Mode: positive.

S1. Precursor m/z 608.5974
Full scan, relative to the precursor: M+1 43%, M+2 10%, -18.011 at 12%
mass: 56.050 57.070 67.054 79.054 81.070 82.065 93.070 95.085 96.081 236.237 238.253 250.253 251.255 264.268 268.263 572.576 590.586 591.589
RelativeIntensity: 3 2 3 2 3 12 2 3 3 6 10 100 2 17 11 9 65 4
annotation: - - - - - [C5H8N+] - - - [C16H30N+] [C16H32N+] [C17H32N+] - [C18H34N+] [C17H34NO+] [C39H74NO+] [C39H76NO2+] -
ID: C39H78NO3+; most likely C39H77NO3 as [M+H]+. No structure assigned. Estimated probability 0.91. Observed at 9.3 min. Collision energy 32.

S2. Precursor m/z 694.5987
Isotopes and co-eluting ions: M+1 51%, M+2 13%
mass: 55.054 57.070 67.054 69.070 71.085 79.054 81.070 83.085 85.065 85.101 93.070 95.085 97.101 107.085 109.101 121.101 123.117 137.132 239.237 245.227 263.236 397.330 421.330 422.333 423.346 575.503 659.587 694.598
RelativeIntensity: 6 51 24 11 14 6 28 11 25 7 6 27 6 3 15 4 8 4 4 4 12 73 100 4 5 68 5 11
annotation: [C4H7+] [C4H9+] [C5H7+] [C5H9+] [C5H11+] [C6H7+] [C6H9+] [C6H11+] [C5H9O+] [C6H13+] [C7H9+] [C7H11+] [C7H13+] - [C8H13+] - - - [C16H31O+] - [C18H31O+] [C24H45O4+] [C26H45O4+] - [C26H47O4+] [C37H67O4+] - [precursor]
ID: Ion formula probably C42H80NO6+. Observed at 9.3 min. Collision energy 32.

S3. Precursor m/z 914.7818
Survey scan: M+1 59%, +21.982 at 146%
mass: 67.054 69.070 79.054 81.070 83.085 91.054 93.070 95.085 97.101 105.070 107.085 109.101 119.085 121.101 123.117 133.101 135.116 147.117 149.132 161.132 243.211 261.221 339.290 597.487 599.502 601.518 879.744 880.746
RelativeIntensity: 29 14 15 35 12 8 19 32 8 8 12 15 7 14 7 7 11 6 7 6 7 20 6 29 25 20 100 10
annotation: [C5H7+] [C5H9+] [C6H7+] [C6H9+] [C6H11+] [C7H7+] [C7H9+] [C7H11+] [C7H13+] [C8H9+] [C8H11+] [C8H13+] [C9H11+] - - [C10H13+] [C10H15+] [C11H15+] [C11H17+] [C12H17+] [C18H27+] [C18H29O+] [C21H39O3+] [C39H65O4+] [C39H67O4+] [C39H69O4+] [C57H99O6+] -
ID: C57H104NO7+; most likely C57H100O7 as [M+NH4]+. No structure assigned. Class: Glycerolipids. Estimated probability 0.95. Observed at 9.3 min. Collision energy 32.

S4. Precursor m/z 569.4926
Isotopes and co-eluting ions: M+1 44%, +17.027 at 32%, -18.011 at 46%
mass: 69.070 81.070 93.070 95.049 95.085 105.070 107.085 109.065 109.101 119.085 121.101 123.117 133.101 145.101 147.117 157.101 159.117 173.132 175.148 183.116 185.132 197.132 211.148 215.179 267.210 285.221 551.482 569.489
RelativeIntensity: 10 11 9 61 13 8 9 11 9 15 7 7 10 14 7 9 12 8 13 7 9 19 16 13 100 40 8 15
annotation: [C5H9+] [C6H9+] [C7H9+] [C6H7O+] [C7H11+] [C8H9+] [C8H11+] [C7H9O+] [C8H13+] [C9H11+] - - [C10H13+] [C11H13+] [C11H15+] [C12H13+] [C12H15+] [C13H17+] [C13H19+] [C14H15+] [C14H17+] [C15H17+] [C16H19+] [C16H23+] [C20H27+] [C20H29O+] [C38H63O2+] [precursor]
ID: Ion formula probably C38H65O3+. Estimated probability 0.86. Observed at 9.3 min. Collision energy 32.

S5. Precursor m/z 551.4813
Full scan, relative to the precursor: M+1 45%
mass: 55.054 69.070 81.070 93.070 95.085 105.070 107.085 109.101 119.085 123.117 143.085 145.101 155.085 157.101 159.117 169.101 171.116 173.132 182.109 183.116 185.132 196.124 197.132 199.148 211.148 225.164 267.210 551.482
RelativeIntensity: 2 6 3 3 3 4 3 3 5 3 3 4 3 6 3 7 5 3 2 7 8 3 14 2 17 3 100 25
annotation: - [C5H9+] - - - [C8H9+] - - [C9H11+] - - [C11H13+] - [C12H13+] - [C13H13+] [C13H15+] - - [C14H15+] [C14H17+] - [C15H17+] - [C16H19+] - [C20H27+] [precursor]
ID: Ion formula probably C38H63O2+. Estimated probability 0.55. Observed at 9.3 min. Collision energy 32.
Ranked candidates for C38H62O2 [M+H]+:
- CCCCCCCCCCCCCCCCCC(=O)OCC=C(C)C=CC=C(C)C=CC1=C(C)C=CCC1(C)C (in silico): 0.18
- something else: 0.82

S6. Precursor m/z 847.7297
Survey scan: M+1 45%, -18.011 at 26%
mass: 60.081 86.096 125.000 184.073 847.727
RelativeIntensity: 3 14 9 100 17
annotation: - [C5H12N+] [C2H6O4P+] [C5H15NO4P+] [precursor]
ID: Ion formula probably C48H100N2O7P+. This scan alone may not settle the call. Estimated probability 0.81. Observed at 9.4 min. Collision energy 32.

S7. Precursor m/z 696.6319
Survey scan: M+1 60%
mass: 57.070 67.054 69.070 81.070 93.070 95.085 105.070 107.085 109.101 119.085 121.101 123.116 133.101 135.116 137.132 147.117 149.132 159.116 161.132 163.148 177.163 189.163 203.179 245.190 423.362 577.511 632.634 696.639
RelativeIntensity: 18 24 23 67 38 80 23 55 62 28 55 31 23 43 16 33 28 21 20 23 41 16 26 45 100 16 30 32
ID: Candidate ion formulas, none certain: C46H82NO3+ (score 0.59, explains 100%). If C46H82NO3+: fragments: 423.362 C30H47O+, 245.190 C17H25O+, 203.179 C15H23+, 189.163 C14H21+, 177.163 C13H21+, 163.148 C12H19+, 161.132 C12H17+, 159.116 C12H15+, 149.132 C11H17+, 147.117 C11H15+, 137.132 C10H17+, 135.116 C10H15+, 133.101 C10H13+, 119.085 C9H11+, 109.101 C8H13+, 107.085 C8H11+, 105.070 C8H9+, 95.085 C7H11+, 93.070 C7H9+, 81.070 C6H9+, 69.070 C5H9+, 67.054 C5H7+, 57.070 C4H9+. Observed at 9.4 min. Collision energy 32.

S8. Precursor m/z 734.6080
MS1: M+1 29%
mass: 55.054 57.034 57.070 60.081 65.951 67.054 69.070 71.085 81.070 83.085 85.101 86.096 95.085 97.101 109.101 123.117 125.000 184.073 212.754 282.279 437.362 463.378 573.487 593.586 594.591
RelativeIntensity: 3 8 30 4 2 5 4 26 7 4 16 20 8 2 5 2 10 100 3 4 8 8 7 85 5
annotation: - [C3H5O+] [C4H9+] [C3H10N+] - [C5H7+] - [C5H11+] [C6H9+] - [C6H13+] [C5H12N+] [C7H11+] - [C8H13+] - [C2H6O4P+] [C5H15NO4P+] - - - - - [C39H77O3+] -
ID: Ion formula probably C41H85NO7P+. Estimated probability 0.83. Observed at 9.4 min. Collision energy 32.

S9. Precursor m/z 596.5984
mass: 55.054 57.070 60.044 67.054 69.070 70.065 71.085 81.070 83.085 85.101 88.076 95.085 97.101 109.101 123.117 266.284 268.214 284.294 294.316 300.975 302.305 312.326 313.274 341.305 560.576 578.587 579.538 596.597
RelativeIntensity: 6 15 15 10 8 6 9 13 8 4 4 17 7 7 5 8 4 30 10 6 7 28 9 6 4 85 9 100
annotation: [C4H7+] [C4H9+] [C2H6NO+] [C5H7+] [C5H9+] [C4H8N+] [C5H11+] [C6H9+] [C6H11+] [C6H13+] [C4H10NO+] [C7H11+] [C7H13+] [C8H13+] - [C18H36N+] - [C18H38NO+] [C20H40N+] - [C18H40NO2+] [C20H42NO+] [C19H37O3+] [C21H41O3+] [C38H74NO+] [C38H76NO2+] - [precursor]
ID: A weak lead: Cer 38:0;O2, C38H77NO3, [M+H]+. Estimated probability 0.55. Observed at 9.4 min. Collision energy 32.

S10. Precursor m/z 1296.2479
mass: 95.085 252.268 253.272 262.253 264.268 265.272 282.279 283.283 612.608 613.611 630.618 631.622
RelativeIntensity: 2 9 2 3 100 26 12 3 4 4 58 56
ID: Ion formula C84H163N2O6+; adduct and structure open. Much of the strong signal is not assigned to this ion. Observed at 9.4 min. Collision energy 32.

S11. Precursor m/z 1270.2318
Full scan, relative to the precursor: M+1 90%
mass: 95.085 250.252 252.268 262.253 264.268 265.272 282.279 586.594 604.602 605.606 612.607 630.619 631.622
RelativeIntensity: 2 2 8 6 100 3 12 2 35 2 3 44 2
annotation: - - [C17H34N+] [C18H32N+] [C18H34N+] - [C18H36NO+] - - - - - -
ID: Ion formula probably C80H162N2NaO6+. Another ion of the same compound would help confirm this. Estimated probability 0.52. Observed at 9.4 min. Collision energy 32.

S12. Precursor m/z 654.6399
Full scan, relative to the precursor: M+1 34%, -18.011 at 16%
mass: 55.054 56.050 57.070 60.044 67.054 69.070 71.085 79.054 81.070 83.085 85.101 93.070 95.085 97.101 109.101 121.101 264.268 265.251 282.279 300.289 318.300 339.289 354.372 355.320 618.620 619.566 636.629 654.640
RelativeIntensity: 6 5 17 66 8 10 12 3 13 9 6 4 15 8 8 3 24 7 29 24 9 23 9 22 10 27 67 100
annotation: [C4H7+] [C3H6N+] [C4H9+] [C2H6NO+] [C5H7+] [C5H9+] [C5H11+] [C6H7+] [C6H9+] [C6H11+] [C6H13+] [C7H9+] [C7H11+] [C7H13+] [C8H13+] - [C18H34N+] [C18H33O+] [C18H36NO+] [C18H38NO2+] [C18H40NO3+] [C21H39O3+] [C23H48NO+] [C22H43O3+] [C41H80NO2+] - [C41H82NO3+] [precursor]
ID: A weak lead: Cer 41:0;O3, C41H83NO4, [M+H]+. Estimated probability 0.58. Observed at 9.4 min. Collision energy 32.

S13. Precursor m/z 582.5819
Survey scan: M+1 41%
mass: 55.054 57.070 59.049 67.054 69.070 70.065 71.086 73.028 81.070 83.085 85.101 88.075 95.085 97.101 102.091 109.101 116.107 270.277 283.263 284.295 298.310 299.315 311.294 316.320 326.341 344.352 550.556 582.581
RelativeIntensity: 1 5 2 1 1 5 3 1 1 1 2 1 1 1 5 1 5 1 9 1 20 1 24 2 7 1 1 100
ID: Candidate ion formulas, none certain: C37H76NO3+ (score 0.84, explains 100%). If right, neutral C37H75NO3, [M+H]+. If C37H76NO3+: fragment formulas: 326.341 C21H44NO+, 316.320 C19H42NO2+, 311.294 C20H39O2+, 298.310 C19H40NO+, 283.263 C18H35O2+, 116.107 C6H14NO+, 102.091 C5H12NO+, 95.085 C7H11+, 85.101 C6H13+, 81.070 C6H9+, 71.086 C5H11+, 70.065 C4H8N+, 69.070 C5H9+, 59.049 C3H7O+, 57.070 C4H9+. Observed at 9.4 min. Collision energy 32.

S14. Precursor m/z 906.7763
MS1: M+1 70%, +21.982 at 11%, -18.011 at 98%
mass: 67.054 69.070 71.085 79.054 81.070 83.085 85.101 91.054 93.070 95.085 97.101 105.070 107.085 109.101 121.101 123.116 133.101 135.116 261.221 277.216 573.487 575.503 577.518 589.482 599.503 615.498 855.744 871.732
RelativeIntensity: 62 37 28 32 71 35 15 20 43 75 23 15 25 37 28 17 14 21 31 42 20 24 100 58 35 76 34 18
annotation: [C5H7+] [C5H9+] [C5H11+] [C6H7+] [C6H9+] [C6H11+] [C6H13+] [C7H7+] [C7H9+] [C7H11+] [C7H13+] [C8H9+] [C8H11+] [C8H13+] - - [C10H13+] [C10H15+] [C18H29O+] [C18H29O2+] [C37H65O4+] [C37H67O4+] [C37H69O4+] [C37H65O5+] - - - [C55H99O7+]
ID: Ion formula probably C55H104NO8+. Observed at 9.4 min. Collision energy 32.

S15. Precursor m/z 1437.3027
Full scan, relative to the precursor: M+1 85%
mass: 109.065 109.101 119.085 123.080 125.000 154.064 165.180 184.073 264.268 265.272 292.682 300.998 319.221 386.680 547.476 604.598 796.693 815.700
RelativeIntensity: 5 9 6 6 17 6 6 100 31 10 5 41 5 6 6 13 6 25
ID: Low-mass fragments fit 119.085 C9H11+, 109.101 C8H13+. Observed at 9.4 min. Collision energy 32.

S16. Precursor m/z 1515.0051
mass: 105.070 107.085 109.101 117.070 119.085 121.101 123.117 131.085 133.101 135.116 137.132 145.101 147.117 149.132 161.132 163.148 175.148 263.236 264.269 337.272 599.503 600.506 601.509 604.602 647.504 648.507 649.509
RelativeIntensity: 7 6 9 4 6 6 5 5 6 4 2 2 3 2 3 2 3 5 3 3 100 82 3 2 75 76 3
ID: Ion formula probably C85H146NO17P2+. Much of the strong signal is not assigned to this ion. Observed at 9.4 min. Collision energy 32.

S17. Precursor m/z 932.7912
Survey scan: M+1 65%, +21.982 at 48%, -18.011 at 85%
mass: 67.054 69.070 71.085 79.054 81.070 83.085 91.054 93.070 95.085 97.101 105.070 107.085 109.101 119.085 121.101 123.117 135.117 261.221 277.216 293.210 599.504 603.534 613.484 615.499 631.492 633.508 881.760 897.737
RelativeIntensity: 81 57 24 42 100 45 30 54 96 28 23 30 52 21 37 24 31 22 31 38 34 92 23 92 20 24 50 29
annotation: [C5H7+] [C5H9+] [C5H11+] [C6H7+] [C6H9+] [C6H11+] [C7H7+] [C7H9+] [C7H11+] [C7H13+] [C8H9+] [C8H11+] [C8H13+] [C9H11+] - - [C10H15+] [C18H29O+] [C18H29O2+] [C18H29O3+] [C39H67O4+] [C39H71O4+] - [C39H67O5+] [C39H67O6+] [C39H69O6+] - -
ID: Ion formula probably C57H106NO8+. Observed at 9.5 min. Collision energy 32.

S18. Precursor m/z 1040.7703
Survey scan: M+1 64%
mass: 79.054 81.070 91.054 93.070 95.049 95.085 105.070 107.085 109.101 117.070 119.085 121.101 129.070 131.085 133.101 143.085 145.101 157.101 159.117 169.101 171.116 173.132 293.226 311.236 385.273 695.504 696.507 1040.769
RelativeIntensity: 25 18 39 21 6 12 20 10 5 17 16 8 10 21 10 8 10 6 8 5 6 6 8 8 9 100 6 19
annotation: [C6H7+] [C6H9+] [C7H7+] [C7H9+] [C6H7O+] [C7H11+] [C8H9+] [C8H11+] [C8H13+] [C9H9+] [C9H11+] - [C10H9+] [C10H11+] [C10H13+] [C11H11+] [C11H13+] [C12H13+] [C12H15+] [C13H13+] [C13H15+] [C13H17+] [C22H29+] [C22H31O+] [C25H37O3+] [C47H67O4+] - [precursor]
ID: Ion formula probably C69H102NO6+. Observed at 9.5 min. Collision energy 32.

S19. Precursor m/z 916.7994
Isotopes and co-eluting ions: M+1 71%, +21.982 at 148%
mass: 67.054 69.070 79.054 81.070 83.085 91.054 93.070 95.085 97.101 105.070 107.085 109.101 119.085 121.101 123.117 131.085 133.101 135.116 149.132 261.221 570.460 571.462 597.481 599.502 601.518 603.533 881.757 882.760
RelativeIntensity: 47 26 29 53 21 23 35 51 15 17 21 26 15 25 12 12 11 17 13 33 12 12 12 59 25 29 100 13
annotation: [C5H7+] [C5H9+] [C6H7+] [C6H9+] [C6H11+] [C7H7+] [C7H9+] [C7H11+] [C7H13+] [C8H9+] [C8H11+] [C8H13+] [C9H11+] - - [C10H11+] [C10H13+] [C10H15+] [C11H17+] [C18H29O+] [C37H62O4+•] [C36H61NO4+•] - [C39H67O4+] [C39H69O4+] [C39H71O4+] [C57H101O6+] -
ID: Ion formula probably C57H106NO7+. Observed at 9.5 min. Collision energy 32.

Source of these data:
Source: Mus musculus
Acquired on: Thermo Q Exactive HF hybrid Orbitrap
Sample metadata: material: liver; medium: standard chow diet
Dataset: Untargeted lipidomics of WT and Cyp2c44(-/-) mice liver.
